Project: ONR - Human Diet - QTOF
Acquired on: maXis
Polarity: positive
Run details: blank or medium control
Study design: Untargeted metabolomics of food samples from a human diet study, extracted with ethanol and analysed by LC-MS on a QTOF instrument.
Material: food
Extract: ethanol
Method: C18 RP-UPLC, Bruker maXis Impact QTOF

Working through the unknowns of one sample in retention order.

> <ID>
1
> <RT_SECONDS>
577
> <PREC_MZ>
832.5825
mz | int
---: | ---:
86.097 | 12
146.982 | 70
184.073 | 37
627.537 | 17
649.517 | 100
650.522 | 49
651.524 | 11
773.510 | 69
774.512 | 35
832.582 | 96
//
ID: Ion formula probably C46H84NNaO8P+. Confidence 0.61.
Assigned peaks: 86.097 = C5H12N+; 146.982 = C2H5NaO4P+; 773.510 = C43H75NaO8P+ (loss of C3H9N); 832.582 = precursor

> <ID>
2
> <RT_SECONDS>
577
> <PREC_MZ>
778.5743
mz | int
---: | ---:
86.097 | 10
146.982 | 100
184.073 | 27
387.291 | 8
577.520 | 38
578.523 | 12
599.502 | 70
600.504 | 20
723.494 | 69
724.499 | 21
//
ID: The ion is C45H81NO7P+. A better scan would help confirm this. Much of the strong signal is not assigned to this ion.

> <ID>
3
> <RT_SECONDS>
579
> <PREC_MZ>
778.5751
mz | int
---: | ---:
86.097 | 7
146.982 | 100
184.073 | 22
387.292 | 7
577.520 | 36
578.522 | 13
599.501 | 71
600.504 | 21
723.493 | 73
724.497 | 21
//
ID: The ion is C45H81NO7P+. A better scan would help confirm this. Much of the strong signal is not assigned to this ion.

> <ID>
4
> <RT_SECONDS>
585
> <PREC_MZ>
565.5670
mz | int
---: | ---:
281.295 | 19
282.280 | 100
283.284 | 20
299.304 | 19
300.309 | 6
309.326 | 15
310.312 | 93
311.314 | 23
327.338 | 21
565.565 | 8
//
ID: Tentatively N-[2-(hexadecanoylamino)ethyl]octadecanamide, CCCCCCCCCCCCCCCCCC(=O)NCCNC(=O)CCCCCCCCCCCCCCC or a related isomer (C36H72N2O2, [M+H]+). Confidence 0.52.
Assigned peaks: 281.295 = C18H37N2+; 282.280 = C18H36NO+; 309.326 = C20H41N2+; 310.312 = C20H40NO+; 327.338 = C20H43N2O+; 565.565 = precursor
Candidates for C36H72N2O2 [M+H]+, with the chance of each: N-[2-(hexadecanoylamino)ethyl]octadecanamide, CCCCCCCCCCCCCCCCCC(=O)NCCNC(=O)CCCCCCCCCCCCCCC 49%; none of these 51%

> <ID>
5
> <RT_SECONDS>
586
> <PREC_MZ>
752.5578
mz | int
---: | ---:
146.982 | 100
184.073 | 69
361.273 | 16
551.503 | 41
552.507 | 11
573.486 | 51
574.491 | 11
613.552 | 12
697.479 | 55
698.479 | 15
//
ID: Ion formula probably C43H79NO7P+.

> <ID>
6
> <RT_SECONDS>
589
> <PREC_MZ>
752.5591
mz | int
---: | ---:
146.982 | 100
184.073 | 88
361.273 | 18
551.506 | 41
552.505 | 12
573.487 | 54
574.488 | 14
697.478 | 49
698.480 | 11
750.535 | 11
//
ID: Ion formula probably C43H79NO7P+. Confidence 0.52.
Assigned peaks: 361.273 = C23H37O3+; 551.506 = C35H67O4+; 573.487 = C37H65O4+

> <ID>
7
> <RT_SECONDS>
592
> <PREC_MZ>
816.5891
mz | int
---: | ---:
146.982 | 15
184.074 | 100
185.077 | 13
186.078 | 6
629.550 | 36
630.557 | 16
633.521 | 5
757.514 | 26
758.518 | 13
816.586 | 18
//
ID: Ion formula probably C46H84NNaO7P+. A better scan would help confirm this. Confidence 0.80.
Assigned peaks: 146.982 = C2H5NaO4P+; 757.514 = C43H75NaO7P+ (loss of C3H9N)

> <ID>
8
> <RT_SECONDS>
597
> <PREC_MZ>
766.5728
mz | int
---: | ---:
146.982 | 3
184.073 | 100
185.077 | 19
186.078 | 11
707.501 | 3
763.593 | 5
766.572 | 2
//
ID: The ion is C44H81NO7P+. A better scan would help confirm this. Confidence 0.92.

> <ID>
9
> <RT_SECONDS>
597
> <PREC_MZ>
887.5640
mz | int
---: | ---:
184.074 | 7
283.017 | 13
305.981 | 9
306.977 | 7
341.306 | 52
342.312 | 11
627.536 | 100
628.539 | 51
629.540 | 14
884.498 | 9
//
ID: Ion C45H85NaO13P+, likely [M+Na]+ of C45H85O13P; structure open. A better scan would help confirm this. Confidence 0.89.
Assigned peaks: 341.306 = C21H41O3+; 627.536 = C41H71O4+

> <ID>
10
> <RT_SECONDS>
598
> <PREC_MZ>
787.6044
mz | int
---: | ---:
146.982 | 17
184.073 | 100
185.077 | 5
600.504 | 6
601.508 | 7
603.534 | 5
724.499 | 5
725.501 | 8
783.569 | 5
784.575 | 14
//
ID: Ion formula probably C44H85NO8P+. The selected precursor is its M+1 isotope peak. Confidence 0.87.

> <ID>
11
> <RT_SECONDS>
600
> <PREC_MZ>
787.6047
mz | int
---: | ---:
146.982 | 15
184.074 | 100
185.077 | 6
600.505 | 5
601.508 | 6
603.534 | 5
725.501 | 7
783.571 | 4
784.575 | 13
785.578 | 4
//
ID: Ion formula probably C44H85NO8P+. The selected precursor is its M+1 isotope peak. Confidence 0.89.

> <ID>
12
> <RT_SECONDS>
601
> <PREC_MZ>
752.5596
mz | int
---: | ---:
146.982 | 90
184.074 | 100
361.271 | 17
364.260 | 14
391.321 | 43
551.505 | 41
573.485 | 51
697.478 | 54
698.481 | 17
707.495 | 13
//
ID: Ion formula probably C43H79NO7P+.

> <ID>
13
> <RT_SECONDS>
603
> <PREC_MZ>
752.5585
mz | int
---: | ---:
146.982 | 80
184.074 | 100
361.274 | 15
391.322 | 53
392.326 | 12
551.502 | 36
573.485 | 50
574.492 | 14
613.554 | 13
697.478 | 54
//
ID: Ion formula probably C43H79NO7P+. Confidence 0.52.
Assigned peaks: 361.274 = C23H37O3+; 391.322 = C25H43O3+; 551.502 = C35H67O4+; 613.554 = C41H73O3+

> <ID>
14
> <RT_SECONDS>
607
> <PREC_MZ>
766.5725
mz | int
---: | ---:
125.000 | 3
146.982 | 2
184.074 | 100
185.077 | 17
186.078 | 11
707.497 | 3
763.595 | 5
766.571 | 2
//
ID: Ion formula probably C44H81NO7P+. A better scan would help confirm this. Confidence 0.83.

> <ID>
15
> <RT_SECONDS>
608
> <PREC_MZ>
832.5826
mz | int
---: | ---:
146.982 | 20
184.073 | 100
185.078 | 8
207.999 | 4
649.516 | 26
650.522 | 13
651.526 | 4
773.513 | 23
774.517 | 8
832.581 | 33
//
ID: Ion formula probably C46H84NNaO8P+. Class: Glycerophospholipids. Confidence 0.61.
Assigned peaks: 146.982 = C2H5NaO4P+; 207.999 = C3H8NNaO6P+; 773.513 = C43H75NaO8P+ (loss of C3H9N); 832.581 = precursor

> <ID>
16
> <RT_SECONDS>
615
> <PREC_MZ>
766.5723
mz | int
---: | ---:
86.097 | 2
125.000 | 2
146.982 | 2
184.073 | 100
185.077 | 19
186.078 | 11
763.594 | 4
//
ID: The ion is C44H81NO7P+. Class: Glycerophospholipids. A better scan would help confirm this. Confidence 0.95.

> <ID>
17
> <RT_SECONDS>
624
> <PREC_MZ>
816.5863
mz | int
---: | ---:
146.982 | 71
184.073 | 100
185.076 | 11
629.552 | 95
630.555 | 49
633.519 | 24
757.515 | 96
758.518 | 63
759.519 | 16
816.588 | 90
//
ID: Ion formula probably C46H84NNaO7P+. Class: Glycerophospholipids. Confidence 0.85.
Assigned peaks: 146.982 = C2H5NaO4P+; 629.552 = C41H73O4+; 757.515 = C43H75NaO7P+ (loss of C3H9N); 816.588 = precursor

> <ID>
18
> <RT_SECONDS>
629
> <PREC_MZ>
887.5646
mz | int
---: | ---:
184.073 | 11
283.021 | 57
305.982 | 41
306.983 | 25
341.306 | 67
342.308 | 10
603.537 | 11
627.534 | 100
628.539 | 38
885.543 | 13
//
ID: Ion formula probably C47H84O13P+. Confidence 0.67.
Assigned peaks: 283.021 = C8H12O9P+; 341.306 = C21H41O3+; 603.537 = C39H71O4+; 627.534 = C41H71O4+

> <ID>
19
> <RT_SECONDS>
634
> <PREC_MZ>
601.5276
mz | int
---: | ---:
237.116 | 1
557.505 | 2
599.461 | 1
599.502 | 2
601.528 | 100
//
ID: Reads as inorganic or metal-containing ion. Confidence 0.80.

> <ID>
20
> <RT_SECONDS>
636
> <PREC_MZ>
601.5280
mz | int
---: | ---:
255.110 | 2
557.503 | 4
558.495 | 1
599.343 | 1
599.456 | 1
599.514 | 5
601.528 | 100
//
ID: Reads as inorganic or metal-containing ion. A better scan would help confirm this. Confidence 0.78.

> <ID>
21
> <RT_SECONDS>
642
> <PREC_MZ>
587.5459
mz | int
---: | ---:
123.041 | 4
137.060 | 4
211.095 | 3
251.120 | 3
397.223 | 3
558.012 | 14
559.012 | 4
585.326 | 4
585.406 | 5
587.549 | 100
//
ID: Ion formula probably C36H72N2NaO2+. This ion alone may not settle the call.

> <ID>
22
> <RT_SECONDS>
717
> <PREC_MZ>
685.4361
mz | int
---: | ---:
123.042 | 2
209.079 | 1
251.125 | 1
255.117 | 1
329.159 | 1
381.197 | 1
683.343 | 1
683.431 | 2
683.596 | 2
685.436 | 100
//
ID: The ion is C42H63NaO4P+. This ion alone may not settle the call.

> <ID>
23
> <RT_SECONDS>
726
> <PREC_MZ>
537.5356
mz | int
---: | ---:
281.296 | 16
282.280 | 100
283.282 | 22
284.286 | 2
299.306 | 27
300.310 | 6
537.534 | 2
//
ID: Tentatively N-[2-(hexadecanoylamino)ethyl]hexadecanamide, CCCCCCCCCCCCCCCC(=O)NCCNC(=O)CCCCCCCCCCCCCCC or a related isomer (C34H68N2O2, [M+H]+). Class: Fatty Acyls. Confidence 0.68.
Assigned peaks: 281.296 = C18H37N2+; 282.280 = C18H36NO+; 299.306 = C18H39N2O+; 537.534 = precursor
Candidates for C34H68N2O2 [M+H]+, with the chance of each: N-[2-(hexadecanoylamino)ethyl]hexadecanamide, CCCCCCCCCCCCCCCC(=O)NCCNC(=O)CCCCCCCCCCCCCCC 68%; none of these 32%

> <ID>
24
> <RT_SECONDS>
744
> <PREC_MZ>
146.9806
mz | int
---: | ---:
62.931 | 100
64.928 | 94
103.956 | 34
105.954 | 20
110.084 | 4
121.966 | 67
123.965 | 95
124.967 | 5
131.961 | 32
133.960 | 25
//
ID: Reads as inorganic or metal-containing ion. Confidence 0.80.

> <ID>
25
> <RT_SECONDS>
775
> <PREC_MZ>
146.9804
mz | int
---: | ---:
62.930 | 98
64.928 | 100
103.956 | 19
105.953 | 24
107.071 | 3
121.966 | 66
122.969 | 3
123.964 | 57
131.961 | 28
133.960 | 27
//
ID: Reads as inorganic or metal-containing ion. Confidence 0.80.

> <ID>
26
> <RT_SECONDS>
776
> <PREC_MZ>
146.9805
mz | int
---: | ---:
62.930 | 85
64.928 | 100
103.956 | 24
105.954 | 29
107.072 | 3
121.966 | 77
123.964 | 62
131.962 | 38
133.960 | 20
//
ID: Reads as inorganic or metal-containing ion. Confidence 0.80.

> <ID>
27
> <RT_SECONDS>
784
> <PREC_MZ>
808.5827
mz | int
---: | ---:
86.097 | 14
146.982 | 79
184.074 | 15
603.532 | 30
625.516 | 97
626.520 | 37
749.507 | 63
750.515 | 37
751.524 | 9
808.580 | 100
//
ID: The ion is C44H84NNaO8P+. Confidence 0.95.
Assigned peaks: 86.097 = C5H12N+; 146.982 = C2H5NaO4P+; 603.532 = C37H72NaO4+; 749.507 = C41H75NaO8P+ (loss of C3H9N); 750.515 = C41H76NaO8P+•; 751.524 = C41H77NaO8P+ (loss of C3H7N); 808.580 = precursor

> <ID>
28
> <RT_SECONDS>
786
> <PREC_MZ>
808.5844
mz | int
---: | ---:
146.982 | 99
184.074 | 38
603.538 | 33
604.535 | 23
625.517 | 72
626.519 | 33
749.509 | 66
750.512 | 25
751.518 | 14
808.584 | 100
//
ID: Ion C44H84NNaO8P+, likely [M+Na]+ of C44H84NO8P; structure open. Confidence 0.70.
Assigned peaks: 146.982 = C2H5NaO4P+; 603.538 = C42H69NO+•; 749.509 = C41H75NaO8P+ (loss of C3H9N); 808.584 = precursor

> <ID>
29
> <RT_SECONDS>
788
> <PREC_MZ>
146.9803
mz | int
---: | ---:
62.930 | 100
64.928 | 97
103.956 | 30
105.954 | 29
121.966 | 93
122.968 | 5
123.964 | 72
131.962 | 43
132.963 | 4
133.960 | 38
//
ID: Reads as inorganic or metal-containing ion. Confidence 0.80.

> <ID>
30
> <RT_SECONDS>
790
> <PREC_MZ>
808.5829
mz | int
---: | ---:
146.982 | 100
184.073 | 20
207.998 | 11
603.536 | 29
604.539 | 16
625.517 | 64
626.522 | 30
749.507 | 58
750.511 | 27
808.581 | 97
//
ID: The ion is C44H84NNaO8P+. Confidence 0.95.
Assigned peaks: 146.982 = C2H5NaO4P+; 207.998 = C3H8NNaO6P+; 603.536 = C39H71O4+; 749.507 = C41H75NaO8P+ (loss of C3H9N); 808.581 = precursor

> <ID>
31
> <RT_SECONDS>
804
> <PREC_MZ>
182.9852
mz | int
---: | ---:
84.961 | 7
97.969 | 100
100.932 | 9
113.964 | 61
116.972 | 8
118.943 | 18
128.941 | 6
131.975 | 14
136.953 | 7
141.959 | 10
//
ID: Reads as inorganic or metal-containing ion. Confidence 0.80.

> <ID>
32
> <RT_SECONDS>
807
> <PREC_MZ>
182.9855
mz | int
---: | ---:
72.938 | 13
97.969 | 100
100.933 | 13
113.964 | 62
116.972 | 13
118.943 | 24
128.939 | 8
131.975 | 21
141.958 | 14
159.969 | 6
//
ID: Reads as inorganic or metal-containing ion. Confidence 0.80.
